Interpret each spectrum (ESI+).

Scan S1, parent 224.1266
51.023 851 C4H3+
51.938 81
52.024 81
53.036 36
63.022 72 C5H3+
65.037 151
70.940 28
77.037 706 C6H5+
78.044 241
79.057 53
91.053 999 C7H7+
92.061 40
93.916 44
102.036 63
102.953 30
150.053 54
164.046 94
Which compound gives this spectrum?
Ion formula C12H18NO3+; adduct and structure open. This scan alone may not settle the call. tR 0.7 min.

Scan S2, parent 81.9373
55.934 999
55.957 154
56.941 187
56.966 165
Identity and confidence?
Likely inorganic or metal-containing ion. tR 0.3 min.

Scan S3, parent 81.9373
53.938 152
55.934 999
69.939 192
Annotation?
Likely inorganic or metal-containing ion. tR 0.1 min.

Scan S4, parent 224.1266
50.014 208
51.023 999 C4H3+
53.038 57 C4H5+
58.065 39
63.022 148 C5H3+
63.943 72
65.038 490 C5H5+
72.935 118
75.016 245
77.037 907 C6H5+
78.043 109
91.054 719 C7H7+
102.046 89
158.902 43
What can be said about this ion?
Ion formula C12H18NO3+; adduct and structure open. This scan alone may not settle the call. tR 0.2 min.

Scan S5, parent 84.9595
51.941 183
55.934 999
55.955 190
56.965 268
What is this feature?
Likely inorganic or metal-containing ion. tR 0.3 min.

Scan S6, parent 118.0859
51.023 297 C4H3+
58.063 999 C3H8N+
61.926 53
What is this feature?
Ion formula C5H12NO2+; adduct and structure open. tR 0.5 min.

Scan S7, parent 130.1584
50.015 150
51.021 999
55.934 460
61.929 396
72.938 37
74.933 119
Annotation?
Tentative composition C8H20N+. This scan alone may not settle the call. Some main peaks are unassigned, so the spectrum may be mixed. tR 0.8 min.

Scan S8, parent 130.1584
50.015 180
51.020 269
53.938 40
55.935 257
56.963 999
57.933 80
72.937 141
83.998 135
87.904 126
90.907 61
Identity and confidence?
Tentative composition C8H20N+. This scan alone may not settle the call. Some main peaks are unassigned, so the spectrum may be mixed. tR 0.3 min.

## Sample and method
Organism: Antarctic bacteria
Acquired on: Agilent QTOF
Preparation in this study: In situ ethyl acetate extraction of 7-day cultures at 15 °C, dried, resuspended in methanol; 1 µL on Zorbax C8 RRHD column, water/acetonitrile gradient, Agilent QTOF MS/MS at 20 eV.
Medium: ES
Treatment: lipopolysaccharide (LPS)
Dataset: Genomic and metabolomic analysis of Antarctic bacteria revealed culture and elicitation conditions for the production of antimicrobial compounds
Keywords: Metabolome, Antarctic, Bacteria
MassIVE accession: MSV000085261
